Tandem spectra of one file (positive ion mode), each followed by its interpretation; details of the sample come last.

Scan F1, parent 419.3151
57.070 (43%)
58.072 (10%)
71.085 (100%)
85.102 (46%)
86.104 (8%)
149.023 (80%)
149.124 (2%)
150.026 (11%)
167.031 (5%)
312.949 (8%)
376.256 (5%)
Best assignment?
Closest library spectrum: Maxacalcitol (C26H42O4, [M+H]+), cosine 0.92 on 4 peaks; too weak to name it. Tentative formulas, best first: C26H43O4+ (64% of fragment height). If right, neutral C26H42O4, [M+H]+. If C26H43O4+: assigned ions: 149.023 C8H5O3+, 85.102 C6H13+, 71.085 C5H11+, 57.070 C4H9+. RT 1420 s.

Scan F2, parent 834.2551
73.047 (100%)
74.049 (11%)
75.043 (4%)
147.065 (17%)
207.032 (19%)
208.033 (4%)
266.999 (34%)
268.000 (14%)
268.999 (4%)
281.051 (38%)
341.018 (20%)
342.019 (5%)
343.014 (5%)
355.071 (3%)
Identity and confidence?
Reads as siloxane background ion. RT 1403 s.

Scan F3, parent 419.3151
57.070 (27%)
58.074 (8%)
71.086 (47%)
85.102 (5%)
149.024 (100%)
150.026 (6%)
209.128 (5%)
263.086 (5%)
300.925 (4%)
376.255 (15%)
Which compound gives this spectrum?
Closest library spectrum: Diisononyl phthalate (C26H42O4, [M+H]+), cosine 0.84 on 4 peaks; too weak to name it. Tentative formulas, best first: C26H43O4+ (57% of fragment height). If right, neutral C26H42O4, [M+H]+. If C26H43O4+: fragments: 149.024 C8H5O3+, 85.102 C6H13+, 71.086 C5H11+, 57.070 C4H9+. RT 1422 s.

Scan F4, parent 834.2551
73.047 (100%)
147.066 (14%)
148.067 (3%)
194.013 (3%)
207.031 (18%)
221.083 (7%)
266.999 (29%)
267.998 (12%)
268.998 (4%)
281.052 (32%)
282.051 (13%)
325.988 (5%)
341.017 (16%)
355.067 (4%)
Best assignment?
Reads as siloxane background ion. RT 1407 s.

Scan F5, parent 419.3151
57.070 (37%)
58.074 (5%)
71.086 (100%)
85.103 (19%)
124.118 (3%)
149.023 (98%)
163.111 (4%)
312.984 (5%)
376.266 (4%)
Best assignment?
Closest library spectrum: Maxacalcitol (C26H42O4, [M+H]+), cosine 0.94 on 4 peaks; too weak to name it. Tentative formulas, best first: C26H43O4+ (70% of fragment height). If right, neutral C26H42O4, [M+H]+. If C26H43O4+: fragments: 163.111 C11H15O+, 149.023 C8H5O3+, 71.086 C5H11+, 57.070 C4H9+. RT 1409 s.

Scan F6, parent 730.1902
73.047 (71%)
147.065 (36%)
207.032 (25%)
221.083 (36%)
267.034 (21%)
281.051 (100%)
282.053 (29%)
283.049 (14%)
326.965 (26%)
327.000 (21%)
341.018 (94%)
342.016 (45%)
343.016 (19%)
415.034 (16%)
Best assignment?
No confident match or formula. RT 1424 s.

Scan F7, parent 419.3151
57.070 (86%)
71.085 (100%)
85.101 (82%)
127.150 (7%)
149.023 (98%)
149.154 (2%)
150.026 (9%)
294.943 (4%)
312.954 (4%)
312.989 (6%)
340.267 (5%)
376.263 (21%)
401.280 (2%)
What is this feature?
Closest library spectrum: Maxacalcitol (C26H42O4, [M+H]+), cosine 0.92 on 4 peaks; too weak to name it. Tentative formulas, best first: C26H43O4+ (64% of fragment height). If right, neutral C26H42O4, [M+H]+. If C26H43O4+: fragments: 149.023 C8H5O3+, 85.101 C6H13+, 71.085 C5H11+, 57.070 C4H9+. RT 1413 s.

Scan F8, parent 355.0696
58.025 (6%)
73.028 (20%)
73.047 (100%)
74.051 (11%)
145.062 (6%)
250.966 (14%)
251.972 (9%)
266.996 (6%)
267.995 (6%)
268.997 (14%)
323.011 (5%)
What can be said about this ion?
Reads as siloxane background ion. RT 1409 s.

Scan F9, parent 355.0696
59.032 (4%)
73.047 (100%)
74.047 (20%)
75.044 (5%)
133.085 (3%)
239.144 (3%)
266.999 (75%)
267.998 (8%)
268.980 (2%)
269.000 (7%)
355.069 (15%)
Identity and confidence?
Reads as siloxane background ion. RT 1402 s.

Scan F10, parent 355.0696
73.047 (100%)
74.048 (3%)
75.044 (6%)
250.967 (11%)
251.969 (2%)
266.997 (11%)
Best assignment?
Reads as siloxane background ion. RT 1427 s.

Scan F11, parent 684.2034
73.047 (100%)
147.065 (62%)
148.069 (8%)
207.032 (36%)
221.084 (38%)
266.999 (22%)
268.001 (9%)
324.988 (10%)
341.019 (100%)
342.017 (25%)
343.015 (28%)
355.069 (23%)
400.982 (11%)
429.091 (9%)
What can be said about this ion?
Reads as siloxane background ion. RT 1409 s.

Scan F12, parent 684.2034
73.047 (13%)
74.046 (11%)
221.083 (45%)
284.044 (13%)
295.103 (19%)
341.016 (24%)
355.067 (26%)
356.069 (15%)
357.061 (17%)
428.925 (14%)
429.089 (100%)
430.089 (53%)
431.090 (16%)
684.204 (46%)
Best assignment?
Reads as siloxane background ion. This scan alone may not settle the call. RT 1423 s.

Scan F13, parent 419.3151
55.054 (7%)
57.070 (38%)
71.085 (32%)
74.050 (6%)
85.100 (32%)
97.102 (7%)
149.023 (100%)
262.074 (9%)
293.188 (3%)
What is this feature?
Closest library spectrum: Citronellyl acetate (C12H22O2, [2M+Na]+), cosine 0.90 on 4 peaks; too weak to name it. Tentative formulas, best first: C26H43O4+ (82% of fragment height). If right, neutral C26H42O4, [M+H]+. If C26H43O4+: fragments: 149.023 C8H5O3+, 97.102 C7H13+, 85.100 C6H13+, 71.085 C5H11+, 57.070 C4H9+, 55.054 C4H7+. RT 1415 s.

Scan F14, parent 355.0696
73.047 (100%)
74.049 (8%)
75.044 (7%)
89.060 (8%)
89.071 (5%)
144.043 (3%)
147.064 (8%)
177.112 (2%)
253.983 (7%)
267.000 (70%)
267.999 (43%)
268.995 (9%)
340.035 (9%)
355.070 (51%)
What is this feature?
Reads as siloxane background ion. RT 1425 s.

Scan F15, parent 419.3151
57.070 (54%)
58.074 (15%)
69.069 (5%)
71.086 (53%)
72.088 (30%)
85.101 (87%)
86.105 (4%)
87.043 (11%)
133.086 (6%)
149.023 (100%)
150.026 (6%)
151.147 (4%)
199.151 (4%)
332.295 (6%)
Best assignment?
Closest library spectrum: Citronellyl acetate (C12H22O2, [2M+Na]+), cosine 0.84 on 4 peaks; too weak to name it. Tentative formulas, best first: C26H43O4+ (67% of fragment height). If right, neutral C26H42O4, [M+H]+. If C26H43O4+: peaks explained: 151.147 C11H19+, 149.023 C8H5O3+, 87.043 C4H7O2+, 85.101 C6H13+, 71.086 C5H11+, 69.069 C5H9+, 57.070 C4H9+. RT 1404 s.

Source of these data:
MS platform: 6545 Q-TOF LC/MS
Run type: blank
Data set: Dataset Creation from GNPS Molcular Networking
